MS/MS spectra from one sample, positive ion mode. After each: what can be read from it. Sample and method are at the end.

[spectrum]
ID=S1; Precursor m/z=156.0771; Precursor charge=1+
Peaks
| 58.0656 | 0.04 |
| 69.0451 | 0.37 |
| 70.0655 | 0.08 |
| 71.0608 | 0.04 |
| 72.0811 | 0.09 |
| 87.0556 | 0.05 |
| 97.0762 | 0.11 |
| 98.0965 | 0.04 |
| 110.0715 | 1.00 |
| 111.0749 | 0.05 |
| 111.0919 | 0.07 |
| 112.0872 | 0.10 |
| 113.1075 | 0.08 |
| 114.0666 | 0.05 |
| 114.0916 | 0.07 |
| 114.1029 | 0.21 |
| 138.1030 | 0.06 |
[M+H]+ of C6H9N3O2; best candidate, uncertain: histidine, NC(Cc1c[nH]cn1)C(=O)O. RT 472 s.
Peaks:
58.0656 = C3H8N+ loss of C3H2N2O2
69.0451 = C3H5N2+ loss of C3H5NO2
70.0655 = C4H8N+ loss of C2H2N2O2
71.0608 = C3H7N2+ loss of C3H3NO2
72.0811 = C4H10N+ loss of C2N2O2
87.0556 = C3H7N2O+ loss of C3H3NO
97.0762 = C5H9N2+ loss of CHNO2
110.0715 = C5H8N3+ loss of CH2O2
112.0872 = C5H10N3+ loss of CO2
114.0666 = C4H8N3O+ loss of C2H2O
Structure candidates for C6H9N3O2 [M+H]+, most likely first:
0.63 histidine, NC(Cc1c[nH]cn1)C(=O)O
0.37 none of these

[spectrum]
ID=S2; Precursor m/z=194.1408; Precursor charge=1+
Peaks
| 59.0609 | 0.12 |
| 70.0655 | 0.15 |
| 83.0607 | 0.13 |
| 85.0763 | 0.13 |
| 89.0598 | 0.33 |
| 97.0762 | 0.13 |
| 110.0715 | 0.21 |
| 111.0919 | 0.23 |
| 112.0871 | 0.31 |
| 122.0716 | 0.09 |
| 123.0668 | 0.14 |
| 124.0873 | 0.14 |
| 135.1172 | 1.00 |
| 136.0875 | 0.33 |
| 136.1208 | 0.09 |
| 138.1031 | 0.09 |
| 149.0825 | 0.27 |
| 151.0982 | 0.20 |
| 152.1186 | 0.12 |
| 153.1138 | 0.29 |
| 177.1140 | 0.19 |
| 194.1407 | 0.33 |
Best ion formula, uncertain: C9H16N5+. This ion alone may not settle the call. RT 472 s.
Peaks:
59.0609 = C2H7N2+
70.0655 = C4H8N+
83.0607 = C4H7N2+
85.0763 = C4H9N2+
97.0762 = C5H9N2+ loss of C4H7N3
110.0715 = C5H8N3+ loss of C4H8N2
111.0919 = C6H11N2+ loss of C3H5N3
112.0871 = C5H10N3+ loss of C4H6N2
122.0716 = C6H8N3+ loss of C3H8N2
123.0668 = C5H7N4+ loss of C4H9N
124.0873 = C6H10N3+ loss of C3H6N2
136.0875 = C7H10N3+ loss of C2H6N2
138.1031 = C7H12N3+ loss of C2H4N2
149.0825 = C7H9N4+ loss of C2H7N
151.0982 = C7H11N4+ loss of C2H5N
152.1186 = C8H14N3+ loss of CH2N2
153.1138 = C7H13N4+ loss of C2H3N
194.1407 = C9H16N5+ (precursor)

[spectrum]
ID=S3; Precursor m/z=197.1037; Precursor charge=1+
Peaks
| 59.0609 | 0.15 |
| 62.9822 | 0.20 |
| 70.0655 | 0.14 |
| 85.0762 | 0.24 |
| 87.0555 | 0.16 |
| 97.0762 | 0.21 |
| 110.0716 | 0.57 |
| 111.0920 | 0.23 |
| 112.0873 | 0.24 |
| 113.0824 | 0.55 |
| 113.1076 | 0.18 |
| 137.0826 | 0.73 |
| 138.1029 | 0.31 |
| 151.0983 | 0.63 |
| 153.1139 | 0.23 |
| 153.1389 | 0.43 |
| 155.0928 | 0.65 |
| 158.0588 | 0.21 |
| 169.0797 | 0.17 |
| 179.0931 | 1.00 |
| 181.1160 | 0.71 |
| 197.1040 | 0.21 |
Ion C8H13N4O2+, likely [M+H]+ of C8H12N4O2; structure open. This scan alone may not settle the call. RT 473 s.
Peaks:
59.0609 = C2H7N2+
70.0655 = C4H8N+
85.0762 = C4H9N2+
87.0555 = C3H7N2O+
97.0762 = C5H9N2+
110.0716 = C5H8N3+ loss of C3H5NO2
111.0920 = C6H11N2+ loss of C2H2N2O2
112.0873 = C5H10N3+ loss of C3H3NO2
113.0824 = C4H9N4+ loss of C4H4O2
113.1076 = C6H13N2+ loss of C2N2O2
137.0826 = C6H9N4+ loss of C2H4O2
138.1029 = C7H12N3+ loss of CHNO2
151.0983 = C7H11N4+ loss of CH2O2
153.1139 = C7H13N4+ loss of CO2
155.0928 = C6H11N4O+ loss of C2H2O
179.0931 = C8H11N4O+ loss of H2O
197.1040 = C8H13N4O2+ (precursor)

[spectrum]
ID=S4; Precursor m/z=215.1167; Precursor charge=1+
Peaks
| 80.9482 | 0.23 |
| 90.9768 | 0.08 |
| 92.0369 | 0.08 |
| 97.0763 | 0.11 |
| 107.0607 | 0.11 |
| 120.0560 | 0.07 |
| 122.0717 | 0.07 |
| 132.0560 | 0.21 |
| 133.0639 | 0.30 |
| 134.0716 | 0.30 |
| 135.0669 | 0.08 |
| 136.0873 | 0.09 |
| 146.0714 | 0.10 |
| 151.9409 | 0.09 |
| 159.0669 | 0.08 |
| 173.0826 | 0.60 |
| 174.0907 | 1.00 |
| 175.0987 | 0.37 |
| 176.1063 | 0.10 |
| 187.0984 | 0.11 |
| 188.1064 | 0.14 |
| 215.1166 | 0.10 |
Mass differences fit HCN to 188.1064. Small ions: 173.0826 C9H9N4+, 159.0669 C8H7N4+, 146.0714 C8H8N3+, 107.0607 C6H7N2+, 97.0763 C5H9N2+. No confident formula. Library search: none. RT 475 s.

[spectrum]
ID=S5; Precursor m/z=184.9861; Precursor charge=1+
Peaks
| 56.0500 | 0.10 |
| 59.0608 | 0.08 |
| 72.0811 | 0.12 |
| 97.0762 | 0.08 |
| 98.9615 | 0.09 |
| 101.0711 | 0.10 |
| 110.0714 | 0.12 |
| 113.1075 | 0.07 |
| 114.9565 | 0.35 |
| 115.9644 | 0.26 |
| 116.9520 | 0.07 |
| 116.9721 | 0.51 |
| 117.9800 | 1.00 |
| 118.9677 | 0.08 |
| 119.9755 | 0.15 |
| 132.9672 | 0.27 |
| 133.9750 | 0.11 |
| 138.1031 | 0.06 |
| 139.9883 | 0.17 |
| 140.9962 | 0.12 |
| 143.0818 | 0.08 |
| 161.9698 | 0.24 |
Reads as inorganic or metal-containing ion. RT 475 s.

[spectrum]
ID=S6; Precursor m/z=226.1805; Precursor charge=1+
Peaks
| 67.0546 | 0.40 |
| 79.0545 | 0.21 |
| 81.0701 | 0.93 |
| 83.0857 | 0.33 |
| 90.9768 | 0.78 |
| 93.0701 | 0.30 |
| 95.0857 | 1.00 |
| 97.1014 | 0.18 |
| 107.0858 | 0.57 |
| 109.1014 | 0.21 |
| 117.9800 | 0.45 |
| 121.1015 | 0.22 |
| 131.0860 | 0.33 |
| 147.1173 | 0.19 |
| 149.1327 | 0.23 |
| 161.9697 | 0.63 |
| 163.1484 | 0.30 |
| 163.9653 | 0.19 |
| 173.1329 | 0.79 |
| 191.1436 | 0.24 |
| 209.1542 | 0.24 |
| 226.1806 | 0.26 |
Composition C13H24NO2+; not identified further. This scan alone may not settle the call. RT 476 s.
Peaks:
67.0546 = C5H7+
79.0545 = C6H7+
81.0701 = C6H9+
83.0857 = C6H11+
93.0701 = C7H9+
95.0857 = C7H11+
97.1014 = C7H13+
107.0858 = C8H11+
109.1014 = C8H13+
121.1015 = C9H13+
131.0860 = C10H11+ loss of C3H13NO2
147.1173 = C11H15+ loss of C2H9NO2
149.1327 = C11H17+ loss of C2H7NO2
163.1484 = C12H19+ loss of CH5NO2
173.1329 = C13H17+ loss of 2 H2O + NH3
191.1436 = C13H19O+ loss of H2O + NH3
209.1542 = C13H21O2+ loss of NH3
226.1806 = C13H24NO2+ (precursor)

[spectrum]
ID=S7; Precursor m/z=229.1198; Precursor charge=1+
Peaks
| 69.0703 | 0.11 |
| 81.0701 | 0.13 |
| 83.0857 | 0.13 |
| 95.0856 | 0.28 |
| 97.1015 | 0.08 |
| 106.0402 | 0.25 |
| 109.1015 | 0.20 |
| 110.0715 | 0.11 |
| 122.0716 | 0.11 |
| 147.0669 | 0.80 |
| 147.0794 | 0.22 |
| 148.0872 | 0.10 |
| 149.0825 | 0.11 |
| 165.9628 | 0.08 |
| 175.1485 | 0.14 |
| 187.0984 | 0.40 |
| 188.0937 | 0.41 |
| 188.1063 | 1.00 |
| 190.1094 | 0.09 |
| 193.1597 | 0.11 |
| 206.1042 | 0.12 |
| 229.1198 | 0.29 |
Best ion formula, uncertain: C11H13N6+. This spectrum alone may not be enough to confirm it. RT 477 s.
Peaks:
69.0703 = C5H9+
81.0701 = C6H9+
95.0856 = C7H11+
106.0402 = C5H4N3+
110.0715 = C5H8N3+
122.0716 = C6H8N3+
147.0669 = C7H7N4+ loss of C4H6N2
147.0794 = C8H9N3+•
148.0872 = C8H10N3+ loss of C3H3N3
149.0825 = C7H9N4+ loss of C4H4N2
187.0984 = C10H11N4+ loss of CH2N2
188.0937 = C9H10N5+ loss of C2H3N
188.1063 = C10H12N4+•
229.1198 = C11H13N6+ (precursor)

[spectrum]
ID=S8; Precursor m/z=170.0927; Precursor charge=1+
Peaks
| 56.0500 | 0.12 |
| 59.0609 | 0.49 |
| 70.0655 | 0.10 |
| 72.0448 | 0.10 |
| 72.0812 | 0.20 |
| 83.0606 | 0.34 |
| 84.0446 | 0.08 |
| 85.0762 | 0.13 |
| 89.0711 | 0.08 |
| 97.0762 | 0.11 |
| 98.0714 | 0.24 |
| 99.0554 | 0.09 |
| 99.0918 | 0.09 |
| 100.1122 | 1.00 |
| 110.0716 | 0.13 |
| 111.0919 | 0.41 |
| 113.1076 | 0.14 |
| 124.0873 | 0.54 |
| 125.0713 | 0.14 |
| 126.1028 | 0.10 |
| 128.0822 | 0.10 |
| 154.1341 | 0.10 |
Ion C7H12N3O2+, likely [M+H]+ of C7H11N3O2; structure open. RT 478 s.
Peaks:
56.0500 = C3H6N+
59.0609 = C2H7N2+
70.0655 = C4H8N+
72.0448 = C3H6NO+ loss of C4H6N2O
72.0812 = C4H10N+ loss of C3H2N2O2
83.0606 = C4H7N2+ loss of C3H5NO2
84.0446 = C4H6NO+ loss of C3H6N2O
85.0762 = C4H9N2+ loss of C3H3NO2
89.0711 = C3H9N2O+ loss of C4H3NO
97.0762 = C5H9N2+ loss of C2H3NO2
98.0714 = C4H8N3+ loss of C3H4O2
99.0554 = C4H7N2O+ loss of C3H5NO
99.0918 = C5H11N2+ loss of C2HNO2
110.0716 = C5H8N3+ loss of C2H4O2
111.0919 = C6H11N2+ loss of CHNO2
124.0873 = C6H10N3+ loss of CH2O2
125.0713 = C6H9N2O+ loss of CH3NO
126.1028 = C6H12N3+ loss of CO2
128.0822 = C5H10N3O+ loss of C2H2O
Structure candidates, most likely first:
0.06 1-Methyl-L-histidine, Cn1cnc(CC(N)C(=O)O)c1 as [M+H]+
0.06 3-methylhistidine, C[n+]1c[nH]cc1CC(N)C(=O)O as [M+H]+
0.04 2-(1H-imidazol-5-ylmethylamino)propanoic acid, CC(NCc1cnc[nH]1)C(=O)O as [M+H]+
0.84 none of these

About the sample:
Source: Rattus norvegicus
Instrument: Q Exactive
Sex: female
Dataset: Nicotine Feeding Response Metabolomics
Tags: nicotine, untargetted metabolomics
Accession: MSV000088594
